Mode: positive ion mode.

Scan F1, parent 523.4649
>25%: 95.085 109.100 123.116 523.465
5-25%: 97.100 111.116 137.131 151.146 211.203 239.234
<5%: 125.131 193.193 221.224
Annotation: Best ion formula, uncertain: C33H63O4+. RT 70.5 min.

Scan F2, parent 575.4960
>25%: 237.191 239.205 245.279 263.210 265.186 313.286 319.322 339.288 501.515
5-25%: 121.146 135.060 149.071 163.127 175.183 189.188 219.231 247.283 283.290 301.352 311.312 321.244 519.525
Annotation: Ion formula C37H67O4+; adduct and structure open. This scan alone may not settle the call. RT 70.7 min.

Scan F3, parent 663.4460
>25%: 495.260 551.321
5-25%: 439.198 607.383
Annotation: Losses from the precursor: C4H8 to 607.383. [M+H]+ of C42H63O4P, probably Tris(2,4-di-tert-butylphenyl)phosphate, CC(C)(C)c1ccc(OP(=O)(Oc2ccc(C(C)(C)C)cc2C(C)(C)C)Oc2ccc(C(C)(C)C)cc2C(C)(C)C)c(C(C)(C)C)c1. Likely class: Organic phosphoric acids and derivatives. Estimated probability 0.80. RT 70.8 min.
Ranked candidates for C42H63O4P [M+H]+: 0.80 Tris(2,4-di-tert-butylphenyl)phosphate, CC(C)(C)c1ccc(OP(=O)(Oc2ccc(C(C)(C)C)cc2C(C)(C)C)Oc2ccc(C(C)(C)C)cc2C(C)(C)C)c(C(C)(C)C)c1 | 0.04 tris(3,5-ditert-butylphenyl) phosphate, CC(C)(C)c1cc(OP(=O)(Oc2cc(C(C)(C)C)cc(C(C)(C)C)c2)Oc2cc(C(C)(C)C)cc(C(C)(C)C)c2)cc(C(C)(C)C)c1 | 0.16 something else

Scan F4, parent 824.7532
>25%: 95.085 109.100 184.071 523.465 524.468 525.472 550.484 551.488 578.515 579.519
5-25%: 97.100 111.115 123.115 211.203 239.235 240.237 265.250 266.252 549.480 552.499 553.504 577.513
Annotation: Small ions: 109.100 C8H13+, 97.100 C7H13+, 95.085 C7H11+. No formula scored well. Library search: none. RT 70.3 min.

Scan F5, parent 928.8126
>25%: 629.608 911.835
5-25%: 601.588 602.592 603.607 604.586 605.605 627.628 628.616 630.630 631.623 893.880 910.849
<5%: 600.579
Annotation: Best ion formula, uncertain: C59H108NO6+. The selected precursor is its M+2 isotope peak. RT 70.6 min.

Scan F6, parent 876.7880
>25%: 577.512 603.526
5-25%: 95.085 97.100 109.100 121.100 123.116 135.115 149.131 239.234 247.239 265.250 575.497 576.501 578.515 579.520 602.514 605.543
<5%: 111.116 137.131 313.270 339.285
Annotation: Small ions: 121.100 C9H13+, 109.100 C8H13+, 95.085 C7H11+. No formula scored well. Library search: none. RT 70.9 min.

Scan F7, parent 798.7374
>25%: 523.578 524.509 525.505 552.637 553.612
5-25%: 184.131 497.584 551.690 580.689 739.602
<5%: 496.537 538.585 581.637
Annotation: Best ion formula, uncertain: C49H98NO6+. The selected precursor is its M+2 isotope peak. RT 70.3 min.

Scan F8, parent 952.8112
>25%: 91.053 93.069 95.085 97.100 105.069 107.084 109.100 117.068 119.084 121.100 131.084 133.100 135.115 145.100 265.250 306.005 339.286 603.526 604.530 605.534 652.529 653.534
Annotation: Best ion formula, uncertain: C61H108NO6+. The selected precursor is its M+2 isotope peak. Estimated probability 0.75. RT 70.5 min.

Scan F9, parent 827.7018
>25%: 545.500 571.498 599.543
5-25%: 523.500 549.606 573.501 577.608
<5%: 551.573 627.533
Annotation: Ion formula C51H96NaO6+; adduct and structure open. This ion alone may not settle the call. RT 70.3 min.

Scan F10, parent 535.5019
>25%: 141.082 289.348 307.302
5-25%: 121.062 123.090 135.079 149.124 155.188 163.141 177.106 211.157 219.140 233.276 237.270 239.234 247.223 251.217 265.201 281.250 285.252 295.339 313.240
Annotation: Small ions: 135.079 C9H11O+, 123.090 C7H11N2+. No formula scored well. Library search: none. RT 70.9 min.

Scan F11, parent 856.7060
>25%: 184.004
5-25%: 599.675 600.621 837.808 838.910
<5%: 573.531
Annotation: Best ion formula, uncertain: C50H99NO7P+. This scan alone may not settle the call. RT 70.1 min.

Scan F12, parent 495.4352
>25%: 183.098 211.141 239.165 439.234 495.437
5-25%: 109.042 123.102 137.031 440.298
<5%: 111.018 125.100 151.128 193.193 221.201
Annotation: Ion formula C31H59O4+; adduct and structure open. This scan alone may not settle the call. RT 69.5 min.

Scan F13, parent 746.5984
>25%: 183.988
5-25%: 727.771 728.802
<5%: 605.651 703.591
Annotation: Best ion formula, uncertain: C42H85NO7P+. This scan alone may not settle the call. RT 70.3 min.

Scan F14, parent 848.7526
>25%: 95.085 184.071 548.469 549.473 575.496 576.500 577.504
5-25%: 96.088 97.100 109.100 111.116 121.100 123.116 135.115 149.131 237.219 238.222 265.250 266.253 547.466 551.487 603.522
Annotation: Small ions: 135.115 C10H15+, 121.100 C9H13+, 95.085 C7H11+. No formula scored well. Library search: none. RT 69.6 min.

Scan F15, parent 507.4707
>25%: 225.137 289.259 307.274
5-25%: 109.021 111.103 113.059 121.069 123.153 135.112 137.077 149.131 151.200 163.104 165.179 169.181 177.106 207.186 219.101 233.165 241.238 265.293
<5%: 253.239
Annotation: Small ions: 149.131 C11H17+, 135.112 C5H15N2O2+, 113.059 C6H9O2+. No formula scored well. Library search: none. RT 70.9 min.

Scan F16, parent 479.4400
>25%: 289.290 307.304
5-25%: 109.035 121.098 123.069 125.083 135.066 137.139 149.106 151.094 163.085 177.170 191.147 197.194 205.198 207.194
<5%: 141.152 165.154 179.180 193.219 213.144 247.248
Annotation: Best ion formula, uncertain: C31H59O3+. This scan alone may not settle the call. Some main peaks are unassigned, so the spectrum may be mixed. RT 70.1 min.

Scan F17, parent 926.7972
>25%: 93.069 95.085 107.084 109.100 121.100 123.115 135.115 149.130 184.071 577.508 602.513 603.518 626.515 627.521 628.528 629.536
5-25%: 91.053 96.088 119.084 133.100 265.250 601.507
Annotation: Small ions: 121.100 C9H13+, 109.100 C8H13+, 95.085 C7H11+. No formula scored well. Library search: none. RT 70.1 min.

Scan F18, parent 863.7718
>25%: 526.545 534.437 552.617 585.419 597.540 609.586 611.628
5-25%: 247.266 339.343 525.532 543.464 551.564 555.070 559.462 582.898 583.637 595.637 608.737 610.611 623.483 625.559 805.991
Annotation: Best ion formula, uncertain: C53H103N2O6+. This ion alone may not settle the call. RT 70.3 min.

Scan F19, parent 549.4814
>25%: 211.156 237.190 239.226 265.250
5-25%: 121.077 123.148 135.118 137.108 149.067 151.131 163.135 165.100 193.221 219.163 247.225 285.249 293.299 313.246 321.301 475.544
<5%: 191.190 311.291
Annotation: Ion formula C35H65O4+; adduct and structure open. This scan alone may not settle the call. RT 69.5 min.

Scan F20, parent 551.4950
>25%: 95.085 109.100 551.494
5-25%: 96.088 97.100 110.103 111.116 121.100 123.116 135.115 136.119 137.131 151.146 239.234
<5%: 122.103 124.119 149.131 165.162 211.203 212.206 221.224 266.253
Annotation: Small ions: 123.116 C9H15+, 109.100 C8H13+, 95.085 C7H11+. No formula scored well. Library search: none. RT 70.4 min.

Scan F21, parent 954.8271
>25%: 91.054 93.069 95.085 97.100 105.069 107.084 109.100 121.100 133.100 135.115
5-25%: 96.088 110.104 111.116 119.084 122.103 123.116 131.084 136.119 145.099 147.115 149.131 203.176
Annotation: Small ions: 121.100 C9H13+, 95.085 C7H11+, 93.069 C7H9+. No formula scored well. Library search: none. RT 70.9 min.

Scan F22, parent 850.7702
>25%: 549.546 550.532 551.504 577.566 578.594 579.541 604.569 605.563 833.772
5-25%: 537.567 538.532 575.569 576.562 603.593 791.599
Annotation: Best ion formula, uncertain: C53H102NO6+. The selected precursor is its M+2 isotope peak. RT 70.3 min.

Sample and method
Organism or sample type: Homo sapiens
Acquired on: LTQ Orbitrap Velos
Preparation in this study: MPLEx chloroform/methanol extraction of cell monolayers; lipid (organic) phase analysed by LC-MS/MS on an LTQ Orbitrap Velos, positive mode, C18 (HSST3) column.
Material: cultured lung cells, lipid extract
Method: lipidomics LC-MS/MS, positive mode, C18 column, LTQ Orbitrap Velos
Strain: Calu-3
Time: 12 h
Extract: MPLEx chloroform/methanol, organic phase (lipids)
Treatment: pandemic H1N1 influenza virus (Cal04)
Title: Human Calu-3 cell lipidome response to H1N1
